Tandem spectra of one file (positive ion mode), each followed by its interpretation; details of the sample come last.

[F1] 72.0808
72.0808 100 C4H10N+ (precursor)
57.0576 15
56.0498 3 C3H6N+ (loss of CH4)
55.0546 55 C4H7+ (loss of NH3)
55.0182 2
53.0390 2
Interpretation: Ion formula C4H10N+; adduct and structure open. (p = 1.00). Retention time: 3.6 min.

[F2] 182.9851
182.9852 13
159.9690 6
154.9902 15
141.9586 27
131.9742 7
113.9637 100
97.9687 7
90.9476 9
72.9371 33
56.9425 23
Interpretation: Reads as inorganic or metal-containing ion. (p = 0.80). Retention time: 3.9 min.

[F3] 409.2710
169.0261 79 C4H10O5P+
112.9998 100 CH6O4P+
97.1012 9 C7H13+
83.0855 8 C6H11+
81.0700 5 C6H9+
71.0857 5 C5H11+
69.0700 10 C5H9+
57.0702 8 C4H9+
57.0338 10 C3H5O+
55.0546 7 C4H7+
Interpretation: Ion C20H42O6P+, likely [M+H]+ of C20H41O6P; structure open. (p = 0.90). Retention time: 3.2 min.
Candidates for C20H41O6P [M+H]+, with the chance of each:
- CCCCCCCCCCCCCCCC1OCC(COP(=O)(O)OC)O1 (in silico): 0.19
- other: 0.81

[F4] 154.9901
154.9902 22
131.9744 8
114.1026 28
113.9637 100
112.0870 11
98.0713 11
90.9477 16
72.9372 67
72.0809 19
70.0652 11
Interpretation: Reads as iron adduct ion (FeC4H7N2O+). This scan alone may not settle the call. (p = 0.92). Retention time: 3.6 min.

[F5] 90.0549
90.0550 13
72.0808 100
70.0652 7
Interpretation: Ion formula C3H8NO2+; adduct and structure open. Some main peaks are unassigned, so the spectrum may be mixed. Retention time: 4.0 min.

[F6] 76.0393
76.0394 100 C2H6NO2+ (precursor)
70.1375 2
59.0369 16
58.9953 6
58.0654 20
58.0290 21 C2H4NO+ (loss of H2O)
Interpretation: Ion C2H6NO2+, likely [M+H]+ of C2H5NO2; structure open. (p = 0.99). Retention time: 3.2 min.
Candidates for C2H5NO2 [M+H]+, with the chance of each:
- aci-nitroethane, CC=[N+]([O-])O: 0.22
- Acetohydroxamic acid, CC(=O)NO: 0.11
- N-hydroxy-N-methylformamide, CN(O)C=O: 0.04
- N-methoxymethanimine oxide, C=[N+]([O-])OC: 0.03
- other: 0.60

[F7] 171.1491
171.1491 100 C9H19N2O+ (precursor)
130.0499 62
113.1073 5 C6H13N2+ (loss of C3H6O)
93.0576 5
89.0709 79 C3H9N2O+ (loss of C6H10)
84.0444 88 C4H6NO+ (loss of C5H13N)
83.0855 23 C6H11+ (loss of C3H8N2O)
72.0808 6 C4H10N+ (loss of C5H9NO)
72.0444 91 C3H6NO+ (loss of C6H13N)
55.0546 17 C4H7+
Interpretation: Ion formula probably C9H19N2O+. (p = 0.57). Retention time: 3.5 min.

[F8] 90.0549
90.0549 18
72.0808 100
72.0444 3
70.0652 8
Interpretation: Ion formula C3H8NO2+; adduct and structure open. Some main peaks are unassigned, so the spectrum may be mixed. Retention time: 3.6 min.

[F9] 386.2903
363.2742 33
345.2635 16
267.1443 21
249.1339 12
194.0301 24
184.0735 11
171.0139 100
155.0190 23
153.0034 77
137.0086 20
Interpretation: Not annotated. Retention time: 3.2 min.

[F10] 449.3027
183.0418 100 C5H12O5P+
169.0258 10 C4H10O5P+
155.0104 76 C3H8O5P+
112.9998 11 CH6O4P+
98.9842 91 H4O4P+
95.0854 7 C7H11+
81.0699 6 C6H9+
67.0545 6 C5H7+
57.0702 8 C4H9+
57.0337 8 C3H5O+
Interpretation: Ion formula probably C23H46O6P+. Another ion of the same compound would help confirm this. (p = 0.88). Retention time: 3.7 min.

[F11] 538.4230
538.4259 25 C28H61NO6P+ (precursor)
184.0733 27 C5H15NO4P+
124.9998 17 C2H6O4P+
104.1069 100 C5H14NO+
98.9842 3
86.0964 30 C5H12N+
71.0730 4
60.0810 13 C3H10N+
Interpretation: Ion C28H61NO6P+, likely [M+H]+ of C28H60NO6P; structure open. Likely class: Glycerophospholipids. (p = 0.88). Retention time: 3.2 min.

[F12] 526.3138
421.2713 23 C21H42O6P+
341.3049 100 C21H41O3+
155.0103 27 C3H8O5P+
106.0499 32 C3H8NO3+
98.9842 36 H4O4P+
95.0856 13 C7H11+
88.0393 71 C3H6NO2+
71.0856 19 C5H11+
60.0447 14 C2H6NO+
57.0702 29 C4H9+
Interpretation: A weak lead: LPS 18:0, C24H48NO9P, [M+H]+. (p = 0.70). Retention time: 3.5 min.

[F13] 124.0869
124.0869 100 C6H10N3+ (precursor)
107.0604 6 C6H7N2+ (loss of NH3)
97.0758 2 C5H9N2+ (loss of HCN)
96.0444 17
83.0604 13 C4H7N2+ (loss of C2H3N)
81.0526 4
81.0449 4 C4H5N2+ (loss of C2H5N)
80.0495 13 C5H6N+ (loss of CH4N2)
78.0339 3 C5H4N+ (loss of CH6N2)
56.0498 2 C3H6N+ (loss of C3H4N2)
Interpretation: Ion formula C6H10N3+; adduct and structure open. (p = 1.00). Retention time: 3.4 min.

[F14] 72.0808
72.0808 100 C4H10N+ (precursor)
57.0576 16
56.0498 3 C3H6N+ (loss of CH4)
55.0546 59 C4H7+ (loss of NH3)
55.0182 2
53.0390 2
Interpretation: Ion formula C4H10N+; adduct and structure open. (p = 1.00). Retention time: 3.4 min.

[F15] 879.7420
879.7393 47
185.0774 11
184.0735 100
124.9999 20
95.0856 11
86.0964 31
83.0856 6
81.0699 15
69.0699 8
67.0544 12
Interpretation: Low-mass fragments fit 95.0856 C7H11+, 86.0964 C5H12N+, 83.0856 C6H11+, 81.0699 C6H9+, 69.0699 C5H9+, 67.0544 C5H7+. Retention time: 4.0 min.

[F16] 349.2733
349.2734 100 C22H37O3+ (precursor)
293.2113 9 C18H29O3+ (loss of C4H8)
179.1431 55 C12H19O+
123.0804 41 C8H11O+
109.0649 14 C7H9O+
95.0855 6 C7H11+
81.0699 7 C6H9+
69.0700 7 C5H9+
57.0703 5 C4H9+
55.0545 5 C4H7+
Interpretation: [M+H]+ of C22H36O3; a weak lead is 12,15-Epoxy-13,14-dimethyleicosa-10,12,14-trienoic acid, CCCCCc1oc(C=CCCCCCCCCC(=O)O)c(C)c1C or something close to it. (p = 0.55). Retention time: 3.1 min.
Candidates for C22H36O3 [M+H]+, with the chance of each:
- 12,15-Epoxy-13,14-dimethyleicosa-10,12,14-trienoic acid, CCCCCc1oc(C=CCCCCCCCCC(=O)O)c(C)c1C: 0.55
- other: 0.45

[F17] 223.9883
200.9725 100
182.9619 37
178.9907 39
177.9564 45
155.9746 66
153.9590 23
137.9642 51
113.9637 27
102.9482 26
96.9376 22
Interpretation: Reads as inorganic or metal-containing ion. This scan alone may not settle the call. (p = 0.78). Retention time: 3.3 min.

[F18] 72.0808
72.0808 100 C4H10N+ (precursor)
57.0576 15
56.0498 3 C3H6N+ (loss of CH4)
55.0545 53 C4H7+ (loss of NH3)
55.0182 2
53.0389 2
Interpretation: Ion formula C4H10N+; adduct and structure open. (p = 1.00). Retention time: 3.8 min.

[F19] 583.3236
341.3051 70 C21H41O3+
317.0652 9
155.0104 100 C3H8O5P+
98.9842 84 H4O4P+
95.0856 21 C7H11+
85.1011 10 C6H13+
81.0699 18 C6H9+
71.0856 23 C5H11+
67.0544 9 C5H7+
57.0702 33 C4H9+
Interpretation: Probably LPI 18:0, C27H53O12P, as [M+H-H2O]+. (p = 0.85). Retention time: 3.3 min.

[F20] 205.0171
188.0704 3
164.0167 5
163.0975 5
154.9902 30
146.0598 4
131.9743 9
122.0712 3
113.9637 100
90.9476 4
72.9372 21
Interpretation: Reads as inorganic or metal-containing ion. (p = 0.80). Retention time: 3.9 min.

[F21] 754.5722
613.5544 86 C41H73O3+
95.0856 11 C7H11+
93.0699 9 C7H9+
91.0542 12 C7H7+
85.1012 45 C6H13+
81.0699 12 C6H9+
71.0856 68 C5H11+
67.0544 12 C5H7+
57.0702 100 C4H9+
57.0338 35 C3H5O+
Interpretation: Ion formula probably C43H81NO7P+. (p = 0.86). Retention time: 4.1 min.

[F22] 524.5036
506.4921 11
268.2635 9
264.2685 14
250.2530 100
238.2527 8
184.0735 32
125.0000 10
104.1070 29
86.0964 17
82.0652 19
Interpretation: Precursor loses H2O to 506.4921. Low-mass fragments fit 104.1070 C5H14NO+, 86.0964 C5H12N+, 82.0652 C5H8N+. Often a marker: 104.1070 (choline); isomers are possible. Retention time: 4.0 min.

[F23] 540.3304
355.3204 83 C22H43O3+
341.3044 32 C21H41O3+
155.0103 31 C3H8O5P+
106.0499 28 C3H8NO3+
104.1070 27 C5H14NO+
102.0550 100 C4H8NO2+
98.9842 40 H4O4P+
88.0393 62 C3H6NO2+
57.0702 31 C4H9+
56.0498 42 C3H6N+
Interpretation: Probably LPS 19:0, C25H50NO9P, as [M+H]+. (p = 0.70). Retention time: 3.1 min.

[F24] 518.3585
518.3592 72 C25H54NNaO6P+ (precursor)
475.3161 100 C23H49NaO6P+ (loss of C2H5N)
457.3048 38 C23H47NaO5P+ (loss of C2H7NO)
395.3497 10 C23H48NaO3+
145.9977 6 C2H6NNaO3P+
120.9660 8
104.1069 6 C5H14NO+
Interpretation: A weak lead: LPE O-20:0, C25H54NO6P, [M+Na]+. (p = 0.65). Retention time: 3.2 min.

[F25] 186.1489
186.1490 62 C10H20NO2+ (precursor)
144.0657 17
140.1435 100 C9H18N+ (loss of CH2O2)
126.0550 30
86.0964 19 C5H12N+
84.0809 21 C5H10N+
84.0445 31 C4H6NO+
72.0808 41 C4H10N+
70.0651 17 C4H8N+
56.0498 16 C3H6N+
Interpretation: Ion C10H20NO2+, likely [M+H]+ of C10H19NO2; structure open. (p = 0.81). Retention time: 3.7 min.
Candidates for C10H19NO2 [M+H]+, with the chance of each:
- 3-methyl-2-(pent-4-enylamino)butanoic acid, C=CCCCNC(C(=O)O)C(C)C: 0.06
- 2-(cyclopentylamino)-3-methylbutanoic acid, CC(C)C(NC1CCCC1)C(=O)O: 0.05
- 3-methyl-2-(3-methylbut-2-enylamino)butanoic acid, CC(C)=CCNC(C(=O)O)C(C)C: 0.04
- other: 0.85

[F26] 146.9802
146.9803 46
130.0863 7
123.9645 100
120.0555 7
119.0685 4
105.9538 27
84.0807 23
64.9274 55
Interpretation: Reads as inorganic or metal-containing ion. (p = 0.80). Retention time: 3.6 min.

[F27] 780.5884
639.5700 66 C43H75O3+
389.3051 100 C25H41O3+
184.0736 39 C5H15NO4P+
91.0544 37 C7H7+
85.1012 36 C6H13+
81.0699 44 C6H9+
71.0856 58 C5H11+
69.0701 32 C5H9+
67.0544 47 C5H7+
57.0702 76 C4H9+
Interpretation: Ion formula probably C45H83NO7P+. (p = 0.52). Retention time: 4.1 min.

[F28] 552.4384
509.3985 43
184.0735 48 C5H15NO4P+
104.1071 79 C5H14NO+
98.9842 43 H4O4P+
86.0965 27 C5H12N+
85.1011 18 C6H13+
75.0441 41 C3H7O2+
71.0857 27 C5H11+
62.0603 100 C2H8NO+
57.0702 42 C4H9+
Interpretation: A weak lead: LPE O-24:0, C29H62NO6P, [M+H]+. (p = 0.61). Retention time: 3.4 min.

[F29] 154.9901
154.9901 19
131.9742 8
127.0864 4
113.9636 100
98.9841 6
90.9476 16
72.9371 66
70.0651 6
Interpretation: Reads as inorganic or metal-containing ion. (p = 0.80). Retention time: 3.1 min.

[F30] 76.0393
76.0393 100 C2H6NO2+ (precursor)
59.0368 36
58.9953 3
58.0654 12
58.0290 19 C2H4NO+ (loss of H2O)
Interpretation: Ion C2H6NO2+, likely [M+H]+ of C2H5NO2; structure open. (p = 0.99). Retention time: 3.7 min.
Candidates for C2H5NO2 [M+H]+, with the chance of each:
- aci-nitroethane, CC=[N+]([O-])O: 0.22
- Acetohydroxamic acid, CC(=O)NO: 0.11
- N-hydroxy-N-methylformamide, CN(O)C=O: 0.04
- N-methoxymethanimine oxide, C=[N+]([O-])OC: 0.03
- other: 0.60

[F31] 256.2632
256.2634 100 C16H34NO+ (precursor)
121.0284 8
116.1069 3 C6H14NO+
102.0913 8 C5H12NO+
88.0757 13 C4H10NO+
74.0600 4 C3H8NO+
71.0855 2 C5H11+
69.0699 3 C5H9+
67.0543 3 C5H7+
57.0702 11 C4H9+
Interpretation: [M+H]+ of C16H33NO; probably Palmitamide, CCCCCCCCCCCCCCCC(N)=O or a near isomer. Likely class: Fatty Acyls. (p = 0.71). Retention time: 3.2 min.
Candidates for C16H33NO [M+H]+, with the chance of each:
- Palmitamide, CCCCCCCCCCCCCCCC(N)=O: 0.30
- other: 0.70

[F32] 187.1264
187.1257 39 C9H19N2S+ (precursor)
141.1468 13
118.9676 18
116.9516 14
112.9998 28
100.9567 9
88.0216 100 C3H6NS+ (loss of C6H13N)
83.0856 30 C6H11+
70.0652 22 C4H8N+
55.0546 14 C4H7+
Interpretation: Tentatively 3-cyclohexyl-1,1-dimethylthiourea, CN(C)C(=S)NC1CCCCC1 (C9H18N2S, [M+H]+). (p = 0.53). Retention time: 3.8 min.
Candidates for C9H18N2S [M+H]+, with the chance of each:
- 3-cyclohexyl-1,1-dimethylthiourea, CN(C)C(=S)NC1CCCCC1: 0.53
- other: 0.47

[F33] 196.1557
196.1556 60 C9H18N5+ (precursor)
178.9903 66
138.1025 68 C7H12N3+ (loss of C2H6N2)
125.9641 97
114.1025 56 C5H12N3+ (loss of C4H6N2)
113.9636 100
112.0869 91 C5H10N3+ (loss of C4H8N2)
85.0759 48 C4H9N2+
72.0808 51 C4H10N+
70.0652 61 C4H8N+
Interpretation: Ion formula C9H18N5+; adduct and structure open. (p = 0.91). Retention time: 4.0 min.

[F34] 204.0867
204.0863 17 C8H14NO5+ (precursor)
186.0762 17 C8H12NO4+ (loss of H2O)
144.0656 52 C6H10NO3+ (loss of C2H4O2)
138.0550 100 C7H8NO2+ (loss of CH6O3)
126.0550 96 C6H8NO2+ (loss of C2H6O3)
98.0600 26 C5H8NO+
96.0445 35 C5H6NO+
85.0284 21 C4H5O2+
84.0444 77 C4H6NO+
60.0447 21 C2H6NO+
Interpretation: [M+H-H2O]+ of C8H15NO6; probably N-acetylglucosamine, CC(=O)NC1C(O)OC(CO)C(O)C1O or a near isomer. Likely class: Organooxygen compounds. (p = 0.75). Retention time: 3.6 min.
Candidates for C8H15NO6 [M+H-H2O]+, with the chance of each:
- N-acetylglucosamine, CC(=O)NC1C(O)OC(CO)C(O)C1O: 0.25
- N-Acetyl-D-Mannosamine, CC(=O)NC(C=O)C(O)C(O)C(O)CO: 0.05
- other: 0.70

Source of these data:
Instrument: Q Exactive
Method: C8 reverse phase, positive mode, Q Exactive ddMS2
Run type: blank
Study: Mice GIMap Small-Intestine Positive
